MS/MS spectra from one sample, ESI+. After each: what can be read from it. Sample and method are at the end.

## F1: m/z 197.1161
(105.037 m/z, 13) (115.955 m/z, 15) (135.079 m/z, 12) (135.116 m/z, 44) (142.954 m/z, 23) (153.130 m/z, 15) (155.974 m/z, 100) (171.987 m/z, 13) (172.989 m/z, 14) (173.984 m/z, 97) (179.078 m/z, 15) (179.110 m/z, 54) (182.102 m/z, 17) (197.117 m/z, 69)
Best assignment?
Ion formula C11H17O3+; adduct and structure open. This scan alone may not settle the call. Much of the strong signal is not assigned to this ion. Observed at 4.5 min.

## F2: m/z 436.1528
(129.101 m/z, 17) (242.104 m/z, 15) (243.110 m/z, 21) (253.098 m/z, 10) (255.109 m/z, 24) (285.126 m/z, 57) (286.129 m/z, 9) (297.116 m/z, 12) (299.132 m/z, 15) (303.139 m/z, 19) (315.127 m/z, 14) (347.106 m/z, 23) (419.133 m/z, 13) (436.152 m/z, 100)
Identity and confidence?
Formula candidates: C20H26N3O6S+ (score 0.28, explains 83%). Observed at 4.5 min.

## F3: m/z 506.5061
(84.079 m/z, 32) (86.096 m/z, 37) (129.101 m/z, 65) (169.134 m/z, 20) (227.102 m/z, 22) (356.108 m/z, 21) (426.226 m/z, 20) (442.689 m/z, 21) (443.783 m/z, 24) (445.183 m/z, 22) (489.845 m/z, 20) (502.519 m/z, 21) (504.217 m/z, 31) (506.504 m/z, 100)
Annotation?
Small ions: 86.096 C5H12N+, 84.079 C5H10N+. Observed at 4.5 min.

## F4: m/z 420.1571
(211.121 m/z, 4) (212.128 m/z, 4) (225.099 m/z, 4) (239.119 m/z, 6)[C12H19N2OS+] (271.143 m/z, 12)[C16H19N2O2+] (285.115 m/z, 4) (299.138 m/z, 100) (300.141 m/z, 12)
Identity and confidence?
Likely formula C20H25N3O5S ([M+H]+, ion C20H26N3O5S+). Observed at 4.6 min.

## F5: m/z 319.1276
(185.105 m/z, 7)[C12H13N2+] (212.096 m/z, 5) (213.104 m/z, 8) (226.076 m/z, 13) (227.077 m/z, 5) (241.096 m/z, 37)[C14H13N2O2+ (C2H6O3 lost)] (255.114 m/z, 8) (256.095 m/z, 16)[C15H14NO3+ (CH5NO2 lost)] (283.069 m/z, 6) (283.107 m/z, 51)[C16H15N2O3+ (2 H2O lost)] (284.112 m/z, 8) (301.116 m/z, 100)[C16H17N2O4+ (H2O lost)] (302.107 m/z, 40) (303.113 m/z, 9)
Best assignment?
Tentative composition C16H19N2O5+. This ion alone may not settle the call. Observed at 4.6 min.

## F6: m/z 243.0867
(116.047 m/z, 2) (145.073 m/z, 2) (170.071 m/z, 2)[C10H8N3+ (C2H3NO2 lost)] (172.085 m/z, 11)[C10H10N3+ (C2HNO2 lost)] (173.082 m/z, 2) (182.072 m/z, 1) (198.066 m/z, 12)[C11H8N3O+ (CH3NO lost)] (199.068 m/z, 2) (200.083 m/z, 3) (201.091 m/z, 1) (216.075 m/z, 9)[C11H10N3O2+ (HCN lost)] (217.085 m/z, 1) (238.036 m/z, 1) (243.086 m/z, 100)[C12H11N4O2+ (precursor)]
Which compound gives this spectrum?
[M+H]+ of C12H10N4O2, probably lumichrome, Cc1cc2nc3[nH]c(=O)[nH]c(=O)c3nc2cc1C. Likely class: Pteridines and derivatives. Observed at 4.7 min.
Candidates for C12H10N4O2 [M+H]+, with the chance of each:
0.84 lumichrome, Cc1cc2nc3[nH]c(=O)[nH]c(=O)c3nc2cc1C
0.16 something else

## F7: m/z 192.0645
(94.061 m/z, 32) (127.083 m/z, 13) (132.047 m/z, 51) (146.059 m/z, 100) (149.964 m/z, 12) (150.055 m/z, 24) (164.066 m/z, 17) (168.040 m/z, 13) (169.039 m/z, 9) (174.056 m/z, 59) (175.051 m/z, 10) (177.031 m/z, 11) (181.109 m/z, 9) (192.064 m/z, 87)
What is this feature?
Ion formula C10H10NO3+; adduct and structure open. This scan alone may not settle the call. Observed at 4.7 min.

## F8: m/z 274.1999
(85.028 m/z, 60)[C4H5O2+] (85.100 m/z, 7)[C6H13+] (89.057 m/z, 5) (114.096 m/z, 6) (136.077 m/z, 5) (182.059 m/z, 6) (193.004 m/z, 5) (203.035 m/z, 5) (215.131 m/z, 6) (229.998 m/z, 6) (247.086 m/z, 10) (264.098 m/z, 6) (272.175 m/z, 6) (274.199 m/z, 100)[C14H28NO4+ (precursor)]
Identity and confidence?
Tentative composition C14H28NO4+. Observed at 4.7 min.

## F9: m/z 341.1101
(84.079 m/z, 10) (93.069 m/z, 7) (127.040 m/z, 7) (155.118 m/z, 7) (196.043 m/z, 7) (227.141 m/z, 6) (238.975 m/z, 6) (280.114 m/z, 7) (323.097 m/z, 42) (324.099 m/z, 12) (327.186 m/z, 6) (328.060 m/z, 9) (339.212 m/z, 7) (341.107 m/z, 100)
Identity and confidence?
Ion formula C16H18N2NaO5+; adduct and structure open. This ion alone may not settle the call. Observed at 4.8 min.

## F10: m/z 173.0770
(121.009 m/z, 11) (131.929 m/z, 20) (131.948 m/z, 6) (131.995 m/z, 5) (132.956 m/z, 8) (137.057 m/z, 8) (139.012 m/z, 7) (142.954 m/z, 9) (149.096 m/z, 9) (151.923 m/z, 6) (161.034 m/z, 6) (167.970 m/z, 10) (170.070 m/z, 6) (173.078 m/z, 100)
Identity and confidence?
Unknown. Observed at 4.8 min.

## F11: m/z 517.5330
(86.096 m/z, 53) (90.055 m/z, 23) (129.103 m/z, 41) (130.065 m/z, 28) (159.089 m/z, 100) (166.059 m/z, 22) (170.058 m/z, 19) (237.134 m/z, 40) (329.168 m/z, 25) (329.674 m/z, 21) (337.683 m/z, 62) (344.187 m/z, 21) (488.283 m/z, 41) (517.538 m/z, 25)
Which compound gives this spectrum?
Small ions: 130.065 C9H8N+, 90.055 C3H8NO2+, 86.096 C5H12N+. Observed at 4.8 min.

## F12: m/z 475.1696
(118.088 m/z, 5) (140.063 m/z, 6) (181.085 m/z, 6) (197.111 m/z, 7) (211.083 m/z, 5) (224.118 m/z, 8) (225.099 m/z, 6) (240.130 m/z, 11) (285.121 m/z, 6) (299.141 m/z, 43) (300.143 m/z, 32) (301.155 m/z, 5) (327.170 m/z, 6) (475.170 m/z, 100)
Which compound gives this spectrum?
Formula candidates: C23H27N2O9+ (score 0.13, explains 80%). Observed at 4.9 min.

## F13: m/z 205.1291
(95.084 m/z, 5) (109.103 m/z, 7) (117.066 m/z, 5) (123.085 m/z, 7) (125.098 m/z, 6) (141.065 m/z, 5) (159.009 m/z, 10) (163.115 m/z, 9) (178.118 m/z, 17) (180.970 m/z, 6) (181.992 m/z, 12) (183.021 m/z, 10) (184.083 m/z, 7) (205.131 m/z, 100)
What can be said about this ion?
Tentative composition C10H18N2NaO+. This scan alone may not settle the call. Observed at 4.9 min.

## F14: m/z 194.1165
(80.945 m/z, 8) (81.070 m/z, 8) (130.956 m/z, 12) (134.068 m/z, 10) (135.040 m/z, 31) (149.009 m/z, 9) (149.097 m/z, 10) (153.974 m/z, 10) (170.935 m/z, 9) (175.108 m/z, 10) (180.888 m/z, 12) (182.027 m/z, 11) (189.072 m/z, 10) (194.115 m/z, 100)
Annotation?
Likely formula C11H15NO2 ([M+H]+, ion C11H16NO2+). Observed at 4.9 min.

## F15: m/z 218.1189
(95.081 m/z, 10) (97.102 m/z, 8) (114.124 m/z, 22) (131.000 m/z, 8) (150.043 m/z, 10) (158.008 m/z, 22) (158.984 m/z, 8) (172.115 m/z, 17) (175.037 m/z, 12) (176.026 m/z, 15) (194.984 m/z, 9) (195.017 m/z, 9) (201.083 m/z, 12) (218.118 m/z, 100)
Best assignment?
Tentative composition C10H20NO2S+. This scan alone may not settle the call. Observed at 5.0 min.

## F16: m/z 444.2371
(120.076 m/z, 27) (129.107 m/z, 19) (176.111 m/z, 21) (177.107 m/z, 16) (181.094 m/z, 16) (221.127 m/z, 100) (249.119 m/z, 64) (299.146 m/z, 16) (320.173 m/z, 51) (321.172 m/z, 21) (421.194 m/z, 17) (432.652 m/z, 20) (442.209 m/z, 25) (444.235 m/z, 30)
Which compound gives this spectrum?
No annotation. Observed at 5.1 min.

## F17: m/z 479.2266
(97.064 m/z, 8)[C6H9O+] (113.023 m/z, 3) (141.018 m/z, 4) (159.029 m/z, 5)[C6H7O5+] (245.152 m/z, 4) (285.184 m/z, 10)[C19H25O2+] (303.194 m/z, 100)[C19H27O3+] (304.200 m/z, 17) (479.226 m/z, 34)[C25H35O9+ (precursor)]
What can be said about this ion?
Tentative composition C25H35O9+. This scan alone may not settle the call. Observed at 5.1 min.
Candidates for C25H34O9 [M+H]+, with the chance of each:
0.14 4-Hadg, CC12CCC3C(CCC4=C(OC5OC(C(=O)O)C(O)C(O)C5O)C(=O)CCC43C)C1CCC2=O
0.86 something else

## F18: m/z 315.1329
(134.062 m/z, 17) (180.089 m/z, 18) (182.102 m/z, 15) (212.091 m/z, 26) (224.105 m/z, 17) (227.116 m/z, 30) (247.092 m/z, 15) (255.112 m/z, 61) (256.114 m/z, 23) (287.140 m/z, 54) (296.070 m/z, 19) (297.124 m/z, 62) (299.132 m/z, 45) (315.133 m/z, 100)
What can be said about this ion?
Likely formula C17H18N2O4 ([M+H]+, ion C17H19N2O4+). Observed at 5.2 min.

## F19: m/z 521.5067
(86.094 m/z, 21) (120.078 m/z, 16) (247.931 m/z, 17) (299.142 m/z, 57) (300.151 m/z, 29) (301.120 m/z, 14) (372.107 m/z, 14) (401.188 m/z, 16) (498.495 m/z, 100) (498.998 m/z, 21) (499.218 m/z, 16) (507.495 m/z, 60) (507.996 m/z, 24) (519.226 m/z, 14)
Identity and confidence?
Unassigned. Observed at 5.2 min.

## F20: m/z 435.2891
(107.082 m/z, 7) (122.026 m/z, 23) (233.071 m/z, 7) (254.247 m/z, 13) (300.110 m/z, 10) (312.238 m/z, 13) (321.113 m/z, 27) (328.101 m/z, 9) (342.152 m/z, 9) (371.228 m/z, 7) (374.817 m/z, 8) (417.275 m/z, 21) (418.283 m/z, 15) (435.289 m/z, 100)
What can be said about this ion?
Losses from the precursor: H2O to 417.275. Observed at 5.2 min.

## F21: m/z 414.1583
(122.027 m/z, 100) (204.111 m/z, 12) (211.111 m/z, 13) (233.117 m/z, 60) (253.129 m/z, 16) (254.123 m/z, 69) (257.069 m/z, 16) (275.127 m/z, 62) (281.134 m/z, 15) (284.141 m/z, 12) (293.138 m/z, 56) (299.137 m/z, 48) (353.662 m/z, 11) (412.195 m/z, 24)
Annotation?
No annotation. Observed at 5.2 min.

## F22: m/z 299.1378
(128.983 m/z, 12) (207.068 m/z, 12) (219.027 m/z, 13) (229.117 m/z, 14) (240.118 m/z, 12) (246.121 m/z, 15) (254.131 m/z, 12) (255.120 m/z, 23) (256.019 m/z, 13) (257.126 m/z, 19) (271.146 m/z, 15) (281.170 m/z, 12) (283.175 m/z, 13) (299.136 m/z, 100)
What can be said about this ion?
Tentative composition C17H19N2O3+. Observed at 5.3 min.

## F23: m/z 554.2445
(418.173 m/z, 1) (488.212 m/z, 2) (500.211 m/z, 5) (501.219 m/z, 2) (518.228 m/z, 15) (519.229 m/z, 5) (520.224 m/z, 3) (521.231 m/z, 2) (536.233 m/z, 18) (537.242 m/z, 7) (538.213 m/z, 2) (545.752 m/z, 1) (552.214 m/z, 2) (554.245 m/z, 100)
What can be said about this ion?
Losses from the precursor: H2O to 536.233, 3 H2O to 500.211. Observed at 5.4 min.

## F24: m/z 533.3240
(126.021 m/z, 44)[C2H8NO3S+] (147.115 m/z, 8)[C11H15+] (148.001 m/z, 20) (319.247 m/z, 10)[C17H35O5+] (337.254 m/z, 30) (338.257 m/z, 12) (355.262 m/z, 11) (462.269 m/z, 51) (480.277 m/z, 100)[C26H42NO5S+ (2 H2O + NH3 lost)] (481.280 m/z, 38) (482.288 m/z, 9) (498.286 m/z, 24)[C26H44NO6S+ (H2O + NH3 lost)] (516.299 m/z, 22)[C26H46NO7S+ (NH3 lost)] (518.229 m/z, 21)
What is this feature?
[M+NH4]+ of C26H45NO7S; a weak lead is taurohyocholic acid, CC(CCC(=O)NCCS(=O)(=O)O)C1CCC2C3C(O)C(O)C4CC(O)CCC4(C)C3CCC12C or something close to it. Observed at 5.4 min.
Candidates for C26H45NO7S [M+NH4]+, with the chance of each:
0.15 taurohyocholic acid, CC(CCC(=O)NCCS(=O)(=O)O)C1CCC2C3C(O)C(O)C4CC(O)CCC4(C)C3CCC12C
0.85 something else

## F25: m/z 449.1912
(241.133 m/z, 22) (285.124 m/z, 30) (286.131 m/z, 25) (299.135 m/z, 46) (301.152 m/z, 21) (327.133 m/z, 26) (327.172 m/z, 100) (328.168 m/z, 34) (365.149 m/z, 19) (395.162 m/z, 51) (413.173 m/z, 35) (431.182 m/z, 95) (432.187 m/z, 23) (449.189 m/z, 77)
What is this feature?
Formula candidates: C19H33N2O8S+ (score 0.10, explains 93%). Observed at 5.5 min.

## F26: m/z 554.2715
(148.004 m/z, 17)[C4H6NO3S+] (365.241 m/z, 4) (478.266 m/z, 6)[C25H43NaO5S+•] (480.270 m/z, 4)[C24H43NNaO5S+ (C2H2O3 lost)] (500.243 m/z, 25) (501.239 m/z, 4) (516.213 m/z, 4) (518.255 m/z, 24) (519.260 m/z, 7) (534.215 m/z, 7) (536.257 m/z, 18) (537.261 m/z, 5) (552.231 m/z, 29) (554.274 m/z, 100)[C26H45NNaO8S+ (precursor)]
Annotation?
Likely formula C26H45NO8S ([M+Na]+, ion C26H45NNaO8S+). Likely class: Steroids and steroid derivatives. Observed at 5.5 min.
Candidates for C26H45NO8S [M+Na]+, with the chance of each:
0.15 CC(CC(O)C(=O)NCCS(=O)(=O)O)C1CCC2C3C(O)CC4CC(O)CCC4(C)C3CC(O)C12C
0.04 CC(CC(O)C(=O)NCCS(=O)(=O)O)C1CCC2C3C(O)C(O)C4CC(O)CCC4(C)C3CCC12C (in silico)
0.04 CC(CC(O)C(=O)NCCS(=O)(=O)O)C1CC(O)C2C3C(O)CC4CC(O)CCC4(C)C3CCC12C
0.77 something else

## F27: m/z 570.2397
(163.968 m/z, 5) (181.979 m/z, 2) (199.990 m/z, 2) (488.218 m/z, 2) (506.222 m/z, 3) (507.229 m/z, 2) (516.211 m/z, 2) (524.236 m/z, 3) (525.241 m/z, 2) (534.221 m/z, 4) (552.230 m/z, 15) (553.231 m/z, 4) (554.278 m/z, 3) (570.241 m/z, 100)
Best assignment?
Losses from the precursor: H2O to 552.230, CH2O2 + H2O to 506.222. Formula candidates: C29H36N3O9+ (score 0.23, explains 70%). Observed at 5.5 min.

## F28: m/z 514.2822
(126.021 m/z, 33)[C2H8NO3S+] (145.099 m/z, 7) (307.238 m/z, 6) (335.236 m/z, 19)[C24H31O+] (353.248 m/z, 17)[C21H37O2S+] (371.253 m/z, 6)[C24H35O3+] (460.243 m/z, 13)[C23H40O7S+•] (478.259 m/z, 46)[C26H40NO5S+ (2 H2O lost)] (479.266 m/z, 14)[C26H41NO5S+•] (480.276 m/z, 16) (496.272 m/z, 100)[C26H42NO6S+ (H2O lost)] (497.276 m/z, 19) (498.265 m/z, 9) (514.282 m/z, 11)[C26H44NO7S+ (precursor)]
Which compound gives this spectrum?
Likely formula C26H43NO7S ([M+H]+, ion C26H44NO7S+). Likely class: Steroids and steroid derivatives. Observed at 5.5 min.
Candidates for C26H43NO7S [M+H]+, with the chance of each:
0.11 CC(CCC(=O)NCCS(=O)(=O)O)C1CCC2C3C(=O)C(O)C4CC(O)CCC4(C)C3CCC12C (in silico)
0.09 7-oxo-taurodeoxycholate, CC(CCC(=O)NCCS(=O)(=O)O)C1CCC2C3C(=O)CC4CC(O)CCC4(C)C3CC(O)C12C
0.80 something else

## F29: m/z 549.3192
(126.021 m/z, 14)[C2H8NO3S+] (199.146 m/z, 16)[C15H19+] (213.164 m/z, 11)[C16H21+] (253.199 m/z, 10) (307.240 m/z, 18) (335.235 m/z, 14) (460.248 m/z, 14)[C26H38NO4S+ (H11NO4 lost)] (478.263 m/z, 100) (479.262 m/z, 24)[C23H43O8S+ (C3H6N2 lost)] (496.271 m/z, 24)[C26H42NO6S+ (2 H2O + NH3 lost)] (500.244 m/z, 21) (514.277 m/z, 46)[C26H44NO7S+ (H2O + NH3 lost)] (532.293 m/z, 31)[C26H46NO8S+ (NH3 lost)] (533.293 m/z, 29)
Which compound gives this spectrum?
Tentative composition C26H49N2O8S+. Observed at 5.5 min.
Candidates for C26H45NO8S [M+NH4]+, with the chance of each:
0.23 CC(CC(O)C(=O)NCCS(=O)(=O)O)C1CCC2C3C(O)CC4CC(O)CCC4(C)C3CC(O)C12C
0.77 something else

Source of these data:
Source: Mus musculus
Acquired on: maXis
This injection: health: autism spectrum disorder model
Data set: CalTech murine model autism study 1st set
